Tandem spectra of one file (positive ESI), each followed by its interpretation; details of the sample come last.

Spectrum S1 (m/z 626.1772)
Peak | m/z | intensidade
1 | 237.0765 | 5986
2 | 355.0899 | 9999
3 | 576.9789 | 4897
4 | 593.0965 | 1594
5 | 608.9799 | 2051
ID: Likely siloxane background ion. A better scan would help confirm this. Eluted at 17.8 min.

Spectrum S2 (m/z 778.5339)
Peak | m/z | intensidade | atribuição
1 | 146.9818 | 7319 | C2H5NaO4P+
2 | 184.0732 | 523 | 
3 | 313.2735 | 400 | C19H37O3+
4 | 463.2222 | 561 | C23H37NaO6P+
5 | 573.4876 | 3340 | C37H65O4+
6 | 595.4695 | 9999 | 
7 | 719.4619 | 1875 | C39H69NaO8P+ loss of C3H9N
8 | 778.5366 | 499 | C42H78NNaO8P+ precursor
ID: Best ion formula, uncertain: C42H78NNaO8P+. Class: Glycerophospholipids. Eluted at 17.8 min.

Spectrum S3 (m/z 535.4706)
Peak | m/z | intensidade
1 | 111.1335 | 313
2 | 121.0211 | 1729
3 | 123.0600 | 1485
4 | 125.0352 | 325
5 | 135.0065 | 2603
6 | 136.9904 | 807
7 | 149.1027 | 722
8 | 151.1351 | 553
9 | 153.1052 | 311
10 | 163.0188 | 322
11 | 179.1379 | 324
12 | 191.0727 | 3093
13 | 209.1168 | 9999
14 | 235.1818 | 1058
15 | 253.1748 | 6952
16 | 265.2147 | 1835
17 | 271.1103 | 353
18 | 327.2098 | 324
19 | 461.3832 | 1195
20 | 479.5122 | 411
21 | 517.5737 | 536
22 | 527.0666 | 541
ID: The ion is C34H63O4+. A better scan would help confirm this. Eluted at 18.0 min.

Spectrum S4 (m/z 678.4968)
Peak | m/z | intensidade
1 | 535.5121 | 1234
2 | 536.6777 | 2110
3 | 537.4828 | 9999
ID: Best ion formula, uncertain: C36H71NO8P+. The selected precursor is its M+2 isotope peak. Eluted at 18.0 min.

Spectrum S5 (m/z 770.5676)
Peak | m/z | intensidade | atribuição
1 | 184.0154 | 9999 | C7H7NO3P+
2 | 645.5073 | 3315 | 
3 | 646.4969 | 3100 | 
ID: Best ion formula, uncertain: C43H81NO8P+. Class: Glycerophospholipids. Eluted at 18.1 min.

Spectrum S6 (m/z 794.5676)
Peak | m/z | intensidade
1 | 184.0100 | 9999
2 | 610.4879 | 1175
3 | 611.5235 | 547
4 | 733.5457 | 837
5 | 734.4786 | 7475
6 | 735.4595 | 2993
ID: Best ion formula, uncertain: C45H81NO8P+. Eluted at 18.1 min.

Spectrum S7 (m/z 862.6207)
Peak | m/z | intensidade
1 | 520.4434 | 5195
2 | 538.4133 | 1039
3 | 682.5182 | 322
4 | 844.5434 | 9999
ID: The ion is C46H88NO13+. A better scan would help confirm this. Much of the strong signal is not assigned to this ion. Eluted at 18.2 min.

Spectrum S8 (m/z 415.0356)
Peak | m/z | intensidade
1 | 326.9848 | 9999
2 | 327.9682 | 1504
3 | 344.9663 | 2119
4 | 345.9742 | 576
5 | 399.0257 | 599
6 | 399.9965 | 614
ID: Likely inorganic or metal-containing ion. A better scan would help confirm this. Eluted at 18.5 min.

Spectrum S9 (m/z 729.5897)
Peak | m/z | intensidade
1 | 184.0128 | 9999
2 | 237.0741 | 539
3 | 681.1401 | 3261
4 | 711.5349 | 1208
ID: Ion C41H82N2O6P+, likely [M+H]+ of C41H81N2O6P; structure open. A better scan would help confirm this. Eluted at 18.5 min.

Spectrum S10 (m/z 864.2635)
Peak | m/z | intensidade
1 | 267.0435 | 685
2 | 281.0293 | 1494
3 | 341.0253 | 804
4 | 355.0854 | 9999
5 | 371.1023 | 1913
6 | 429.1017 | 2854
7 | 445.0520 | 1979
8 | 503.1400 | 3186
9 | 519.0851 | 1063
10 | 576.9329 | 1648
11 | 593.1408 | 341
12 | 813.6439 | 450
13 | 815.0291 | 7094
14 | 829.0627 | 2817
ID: Likely siloxane background ion. A better scan would help confirm this. Eluted at 18.8 min.

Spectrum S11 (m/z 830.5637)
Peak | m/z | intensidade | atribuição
1 | 146.9817 | 4904 | C2H5NaO4P+
2 | 515.2538 | 313 | 
3 | 625.5184 | 2309 | 
4 | 647.5004 | 9999 | 
5 | 771.4933 | 1904 | C43H73NaO8P+ loss of C3H9N
6 | 830.5661 | 522 | C46H82NNaO8P+ precursor
ID: Ion C46H82NNaO8P+, likely [M+Na]+ of C46H82NO8P; structure open. Class: Glycerophospholipids. Eluted at 18.8 min.

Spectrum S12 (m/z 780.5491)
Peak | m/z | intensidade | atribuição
1 | 146.9818 | 6420 | C2H5NaO4P+
2 | 465.2372 | 359 | 
3 | 575.5035 | 3569 | C37H67O4+
4 | 597.4850 | 9999 | 
5 | 721.4774 | 5937 | C39H71NaO8P+ loss of C3H9N
6 | 780.5511 | 3361 | C42H80NNaO8P+ precursor
ID: Ion C42H80NNaO8P+, likely [M+Na]+ of C42H80NO8P; structure open. Class: Glycerophospholipids. Eluted at 18.8 min.

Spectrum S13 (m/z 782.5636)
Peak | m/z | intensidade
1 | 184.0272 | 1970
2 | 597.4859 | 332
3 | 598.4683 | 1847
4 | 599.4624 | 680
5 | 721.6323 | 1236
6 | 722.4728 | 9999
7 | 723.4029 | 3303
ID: Best ion formula, uncertain: C44H81NO8P+. A better scan would help confirm this. Much of the strong signal is not assigned to this ion. Eluted at 19.0 min.

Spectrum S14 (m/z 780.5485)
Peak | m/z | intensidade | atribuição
1 | 146.9817 | 9999 | C2H5NaO4P+
2 | 184.0732 | 1711 | 
3 | 465.2371 | 649 | C23H39NaO6P+
4 | 575.5034 | 5102 | C37H67O4+
5 | 597.4849 | 9706 | 
6 | 721.4773 | 2472 | C39H71NaO8P+ loss of C3H9N
7 | 780.5514 | 840 | C42H80NNaO8P+ precursor
ID: Ion C42H80NNaO8P+, likely [M+Na]+ of C42H80NO8P; structure open. Class: Glycerophospholipids. Eluted at 19.3 min.

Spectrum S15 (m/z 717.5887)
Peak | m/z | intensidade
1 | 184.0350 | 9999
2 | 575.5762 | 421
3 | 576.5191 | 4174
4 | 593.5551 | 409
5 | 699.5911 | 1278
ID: Best ion formula, uncertain: C40H82N2O6P+. A better scan would help confirm this. Eluted at 19.3 min.

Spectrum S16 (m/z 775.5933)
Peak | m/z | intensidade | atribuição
1 | 146.9817 | 9999 | 
2 | 184.0730 | 414 | C5H15NO4P+
3 | 474.2970 | 598 | C24H45NO6P+
4 | 570.5474 | 5439 | 
5 | 592.5287 | 7655 | C37H70NO4+ loss of C5H14NO4P
6 | 716.5214 | 2536 | C39H75NO8P+ loss of C3H9N
7 | 775.5948 | 947 | C42H84N2O8P+ precursor
ID: Best ion formula, uncertain: C42H84N2O8P+. Class: Glycerophospholipids. A better scan would help confirm this. Eluted at 19.3 min.

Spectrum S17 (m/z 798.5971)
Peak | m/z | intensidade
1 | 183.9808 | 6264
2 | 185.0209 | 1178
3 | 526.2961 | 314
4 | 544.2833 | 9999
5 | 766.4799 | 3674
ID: Best ion formula, uncertain: C45H85NO8P+. A better scan would help confirm this. Much of the strong signal is not assigned to this ion. Eluted at 19.3 min.

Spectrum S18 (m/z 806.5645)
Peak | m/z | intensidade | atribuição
1 | 146.9817 | 5058 | C2H5NaO4P+
2 | 184.0732 | 679 | 
3 | 601.5193 | 2922 | C39H69O4+
4 | 623.5009 | 9999 | 
5 | 747.4932 | 5141 | C41H73NaO8P+ loss of C3H9N
6 | 806.5667 | 2678 | C44H82NNaO8P+ precursor
ID: Likely the lipid PC 36:3 (C44H82NO8P, [M+Na]+). Eluted at 19.6 min.

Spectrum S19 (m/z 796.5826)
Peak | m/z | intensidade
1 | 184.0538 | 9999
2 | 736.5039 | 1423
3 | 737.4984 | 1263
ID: Best ion formula, uncertain: C45H83NO8P+. A better scan would help confirm this. Eluted at 19.6 min.

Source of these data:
Instrument: LTQ Velos ETD
Method: LC-MS/MS lipidomics positive mode
Run type: pooled QC
Title: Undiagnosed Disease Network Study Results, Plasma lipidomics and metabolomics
